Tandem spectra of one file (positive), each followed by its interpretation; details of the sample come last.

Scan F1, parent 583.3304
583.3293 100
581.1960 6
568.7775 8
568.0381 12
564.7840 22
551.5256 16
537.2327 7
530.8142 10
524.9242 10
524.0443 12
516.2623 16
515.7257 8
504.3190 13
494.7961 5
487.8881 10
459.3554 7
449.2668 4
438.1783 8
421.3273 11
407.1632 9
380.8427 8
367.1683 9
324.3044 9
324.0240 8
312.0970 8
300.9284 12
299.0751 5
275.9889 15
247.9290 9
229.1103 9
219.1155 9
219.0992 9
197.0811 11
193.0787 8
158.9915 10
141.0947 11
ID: Tentative composition C25H52NaO13+. This ion alone may not settle the call. RT 3.2 min.

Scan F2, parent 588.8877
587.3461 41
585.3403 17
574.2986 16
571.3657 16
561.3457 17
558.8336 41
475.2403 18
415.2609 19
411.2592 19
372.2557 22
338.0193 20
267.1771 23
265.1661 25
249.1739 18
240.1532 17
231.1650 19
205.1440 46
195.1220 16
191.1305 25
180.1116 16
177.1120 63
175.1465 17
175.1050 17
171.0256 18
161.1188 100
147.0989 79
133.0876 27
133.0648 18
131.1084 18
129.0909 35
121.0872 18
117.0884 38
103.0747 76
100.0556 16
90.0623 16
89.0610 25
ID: Small ions: 131.1084 C7H15O2+, 89.0610 C4H9O2+. RT 4.5 min.

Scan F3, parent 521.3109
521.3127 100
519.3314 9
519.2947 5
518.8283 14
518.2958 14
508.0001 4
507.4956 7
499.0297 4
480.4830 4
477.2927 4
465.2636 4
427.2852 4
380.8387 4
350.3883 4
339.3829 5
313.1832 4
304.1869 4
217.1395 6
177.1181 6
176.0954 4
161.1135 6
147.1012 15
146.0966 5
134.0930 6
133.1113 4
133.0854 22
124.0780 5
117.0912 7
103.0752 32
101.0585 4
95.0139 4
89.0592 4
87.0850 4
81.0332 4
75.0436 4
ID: Small ions: 89.0592 C4H9O2+, 75.0436 C3H7O2+. RT 4.7 min.

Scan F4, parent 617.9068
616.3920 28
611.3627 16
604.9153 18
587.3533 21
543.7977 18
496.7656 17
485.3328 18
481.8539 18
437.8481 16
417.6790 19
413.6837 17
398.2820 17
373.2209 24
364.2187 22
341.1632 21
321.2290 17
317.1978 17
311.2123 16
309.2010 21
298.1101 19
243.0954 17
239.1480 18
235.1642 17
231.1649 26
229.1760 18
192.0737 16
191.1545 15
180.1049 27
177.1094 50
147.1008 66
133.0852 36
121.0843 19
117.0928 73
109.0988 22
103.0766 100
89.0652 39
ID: Precursor loses C6H12O6 to 437.8481. Small ions: 121.0843 C5H13O3+, 117.0928 C6H13O2+. RT 4.7 min.

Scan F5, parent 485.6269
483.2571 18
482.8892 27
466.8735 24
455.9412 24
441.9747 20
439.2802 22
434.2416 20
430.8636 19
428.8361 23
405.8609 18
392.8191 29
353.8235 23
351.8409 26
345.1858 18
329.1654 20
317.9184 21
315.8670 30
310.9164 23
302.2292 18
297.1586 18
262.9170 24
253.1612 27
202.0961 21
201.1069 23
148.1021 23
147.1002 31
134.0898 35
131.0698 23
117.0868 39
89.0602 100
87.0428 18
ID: Small ions: 89.0602 C4H9O2+, 87.0428 C4H7O2+. RT 4.8 min.

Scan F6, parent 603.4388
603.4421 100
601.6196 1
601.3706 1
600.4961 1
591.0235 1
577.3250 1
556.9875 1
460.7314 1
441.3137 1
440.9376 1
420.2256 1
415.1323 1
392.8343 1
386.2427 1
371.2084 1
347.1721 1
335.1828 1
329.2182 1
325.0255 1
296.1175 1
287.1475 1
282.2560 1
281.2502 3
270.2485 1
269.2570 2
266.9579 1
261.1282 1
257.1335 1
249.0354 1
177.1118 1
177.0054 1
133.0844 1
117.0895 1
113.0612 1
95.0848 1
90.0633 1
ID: Tentative composition C31H64NaO9+. This ion alone may not settle the call. RT 6.9 min.

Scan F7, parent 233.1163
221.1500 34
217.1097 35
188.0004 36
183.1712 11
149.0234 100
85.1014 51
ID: Main product ions: 149.0234 C8H5O3+, 85.1014 C6H13+. Tentative composition C14H17O3+. RT 7.1 min.

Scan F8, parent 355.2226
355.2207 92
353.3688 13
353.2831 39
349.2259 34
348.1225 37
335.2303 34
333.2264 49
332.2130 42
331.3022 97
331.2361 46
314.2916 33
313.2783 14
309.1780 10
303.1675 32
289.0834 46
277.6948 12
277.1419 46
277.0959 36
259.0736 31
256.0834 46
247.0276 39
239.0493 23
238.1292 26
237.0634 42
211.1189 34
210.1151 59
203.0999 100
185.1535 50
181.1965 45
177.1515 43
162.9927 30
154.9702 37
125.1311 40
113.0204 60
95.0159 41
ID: Precursor loses C2H6O to 309.1780. Small ions: 125.1311 C9H17+. RT 7.6 min.

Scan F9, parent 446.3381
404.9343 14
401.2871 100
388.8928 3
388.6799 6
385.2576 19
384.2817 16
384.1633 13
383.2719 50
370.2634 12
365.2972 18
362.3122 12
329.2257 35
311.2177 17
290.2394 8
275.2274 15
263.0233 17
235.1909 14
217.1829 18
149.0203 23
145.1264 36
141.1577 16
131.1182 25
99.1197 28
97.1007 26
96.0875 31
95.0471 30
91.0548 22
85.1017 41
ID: Small ions: 97.1007 C7H13+, 85.1017 C6H13+. RT 9.0 min.

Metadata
Organism or sample type: Homo sapiens
Acquired on: maXis
Method: C18 reverse phase, ESI positive, maXis
Extract: ethanol-water 1:1
Material: facial skin swab
Clinical group: healthy
Title: Shiseido skin samples
Keywords: skin, beauty products
Accession: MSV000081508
